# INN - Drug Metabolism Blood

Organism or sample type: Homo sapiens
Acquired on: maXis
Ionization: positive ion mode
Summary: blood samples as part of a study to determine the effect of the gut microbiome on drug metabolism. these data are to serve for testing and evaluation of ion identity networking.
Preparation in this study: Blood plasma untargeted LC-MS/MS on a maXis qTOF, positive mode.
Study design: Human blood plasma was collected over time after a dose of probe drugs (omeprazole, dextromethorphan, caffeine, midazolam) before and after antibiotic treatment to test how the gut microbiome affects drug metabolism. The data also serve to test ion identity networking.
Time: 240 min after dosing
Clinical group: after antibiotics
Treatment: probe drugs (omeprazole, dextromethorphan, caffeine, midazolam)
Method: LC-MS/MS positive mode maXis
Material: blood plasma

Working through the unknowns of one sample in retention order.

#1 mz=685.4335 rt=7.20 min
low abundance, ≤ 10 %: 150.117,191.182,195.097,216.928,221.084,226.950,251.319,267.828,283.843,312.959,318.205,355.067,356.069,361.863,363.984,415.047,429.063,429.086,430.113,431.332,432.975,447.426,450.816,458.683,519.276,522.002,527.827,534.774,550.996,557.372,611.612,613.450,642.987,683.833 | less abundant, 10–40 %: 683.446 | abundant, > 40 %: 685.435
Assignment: Likely siloxane background ion. This scan alone may not settle the call. (p = 0.92)

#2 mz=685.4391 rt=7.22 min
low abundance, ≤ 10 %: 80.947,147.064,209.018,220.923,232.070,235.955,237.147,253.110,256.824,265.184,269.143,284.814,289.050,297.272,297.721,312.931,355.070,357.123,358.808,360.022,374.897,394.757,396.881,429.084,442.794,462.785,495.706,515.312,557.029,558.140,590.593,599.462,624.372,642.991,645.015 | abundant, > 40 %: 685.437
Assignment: Likely siloxane background ion. This scan alone may not settle the call. (p = 0.92)

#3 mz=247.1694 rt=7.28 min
low abundance, ≤ 10 %: 107.964,113.061,125.088,189.108,206.134,228.234,230.099,237.896 | less abundant, 10–40 %: 80.947,148.087 [C8H10N3+ loss of C4H9N3] | abundant, > 40 %: 124.087 [C6H10N3+]
Assignment: Best ion formula, uncertain: C12H19N6+. This scan alone may not settle the call. (p = 0.83)

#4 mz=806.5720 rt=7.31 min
low abundance, ≤ 10 %: 80.948,121.100 [C9H13+],132.987,146.979,151.076 [C9H11O2+],161.132,206.891,208.886,218.932,233.908,253.121,282.876,284.885,322.814,336.813,342.971,352.793,394.156,428.859,468.862,468.973,498.826,566.999,600.499 [C38H66NO4+],627.552,652.749,745.500,748.552,749.479,749.557,750.527,750.563,751.580,804.532 | less abundant, 10–40 %: 806.563 [precursor] | abundant, > 40 %: 184.074
Assignment: C46H81NO8P+; most likely C46H80NO8P as [M+H]+. No structure assigned. Likely class: Glycerophospholipids. (p = 0.83)

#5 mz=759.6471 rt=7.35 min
low abundance, ≤ 10 %: 87.055 [C3H7N2O+],90.976,101.071 [C4H9N2O+],157.001,185.079,206.893,208.893,216.920,232.889,244.919,268.847,284.820,324.861,327.221,343.233,417.814,426.752,464.273,479.173,480.976,516.669,531.029,546.735,573.499 [C34H70O4P+],592.263,632.856,709.983,716.891,717.471,718.008,729.497,757.401,757.504,759.649 | less abundant, 10–40 %: 80.947 | abundant, > 40 %: 184.073 [C5H15NO4P+]
Assignment: Tentatively the lipid SM 38:1;O2 (C43H87N2O6P, [M+H]+). This scan alone may not settle the call. (p = 0.67)

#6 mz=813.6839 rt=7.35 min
low abundance, ≤ 10 %: 86.097 [C5H12N+],124.937,146.983 [C4H4O4P+],167.019,185.079,190.134,206.890,226.949,274.875,283.890,289.054,309.124,326.811,369.142,461.706,506.392 [C27H57NO5P+],512.338,574.925,580.676,613.543,635.531,751.525,801.490,811.674,813.688 [precursor] | less abundant, 10–40 %: 627.531,810.604,811.600 | abundant, > 40 %: 184.073 [C5H15NO4P+]
Assignment: Likely the lipid SM 42:2;O2 (C47H93N2O6P, [M+H]+). (p = 0.74)

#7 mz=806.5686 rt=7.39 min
low abundance, ≤ 10 %: 86.092,164.989,185.076,353.162,603.535,624.507,626.585,627.604,745.477,748.555,750.577 [C44H81NO6P+ loss of C2O2],804.558 | less abundant, 10–40 %: 146.982,806.573 [precursor] | abundant, > 40 %: 184.072 [C5H15NO4P+]
Assignment: C46H81NO8P+; most likely C46H80NO8P as [M+H]+. No structure assigned. This scan alone may not settle the call. (p = 0.82)

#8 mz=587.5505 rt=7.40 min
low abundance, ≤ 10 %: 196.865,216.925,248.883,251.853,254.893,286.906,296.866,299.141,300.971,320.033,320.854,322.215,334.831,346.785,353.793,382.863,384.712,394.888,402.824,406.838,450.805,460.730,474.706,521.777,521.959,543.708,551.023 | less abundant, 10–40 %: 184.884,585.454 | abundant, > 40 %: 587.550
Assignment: Composition C36H72N2NaO2+; not identified further. Another ion of the same compound would help confirm this.

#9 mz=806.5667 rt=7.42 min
low abundance, ≤ 10 %: 86.096,104.107,125.000 [C2H6O4P+],146.980,624.572 [C42H74NO2+],625.511,625.570,749.558,803.541,804.551 | less abundant, 10–40 %: 806.570 [precursor] | abundant, > 40 %: 184.073 [C5H15NO4P+]
Assignment: C46H81NO8P+; most likely C46H80NO8P as [M+H]+. No structure assigned. Likely class: Glycerophospholipids. This scan alone may not settle the call. (p = 0.88)

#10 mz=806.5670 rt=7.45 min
low abundance, ≤ 10 %: 86.096 [C5H12N+],124.999 [C2H6O4P+],158.965,185.078,200.953,624.566,625.512,625.569,626.585,627.529,627.584,748.562,749.556 [C44H78O7P+ loss of C2H3NO],751.583,804.545 | less abundant, 10–40 %: 146.980,806.567 [precursor] | abundant, > 40 %: 184.073 [C5H15NO4P+]
Assignment: C46H81NO8P+; most likely C46H80NO8P as [M+H]+. No structure assigned. This scan alone may not settle the call. (p = 0.88)

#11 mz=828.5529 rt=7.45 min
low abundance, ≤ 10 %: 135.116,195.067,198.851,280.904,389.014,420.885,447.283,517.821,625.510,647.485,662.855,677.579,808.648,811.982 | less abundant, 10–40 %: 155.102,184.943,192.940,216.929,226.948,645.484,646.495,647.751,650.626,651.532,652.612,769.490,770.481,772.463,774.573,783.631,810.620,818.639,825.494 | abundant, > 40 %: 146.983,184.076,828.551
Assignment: Composition C46H80NNaO8P+; not identified further. This scan alone may not settle the call.

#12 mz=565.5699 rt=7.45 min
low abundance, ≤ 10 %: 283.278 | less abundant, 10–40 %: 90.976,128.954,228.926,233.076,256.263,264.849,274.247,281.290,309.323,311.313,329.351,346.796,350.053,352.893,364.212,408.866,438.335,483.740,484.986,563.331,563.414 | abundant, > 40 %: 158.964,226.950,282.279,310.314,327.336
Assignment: Composition C36H73N2O2+; not identified further. This scan alone may not settle the call.

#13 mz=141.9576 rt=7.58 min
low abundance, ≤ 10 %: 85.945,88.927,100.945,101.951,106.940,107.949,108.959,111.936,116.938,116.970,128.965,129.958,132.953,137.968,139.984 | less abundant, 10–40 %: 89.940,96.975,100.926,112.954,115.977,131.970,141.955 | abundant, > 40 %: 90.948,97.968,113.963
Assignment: Likely inorganic or metal-containing ion. (p = 0.80)

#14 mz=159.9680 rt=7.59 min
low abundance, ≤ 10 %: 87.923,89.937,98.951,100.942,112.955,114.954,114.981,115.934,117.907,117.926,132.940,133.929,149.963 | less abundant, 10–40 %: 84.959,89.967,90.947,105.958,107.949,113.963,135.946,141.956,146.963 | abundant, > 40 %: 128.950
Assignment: Likely inorganic or metal-containing ion. This scan alone may not settle the call. (p = 0.76)

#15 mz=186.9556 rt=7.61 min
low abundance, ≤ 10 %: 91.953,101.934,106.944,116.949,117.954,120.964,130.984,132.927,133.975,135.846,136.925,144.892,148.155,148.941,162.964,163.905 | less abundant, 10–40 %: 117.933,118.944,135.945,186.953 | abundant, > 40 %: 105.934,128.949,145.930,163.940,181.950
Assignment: Likely inorganic or metal-containing ion. (p = 0.80)
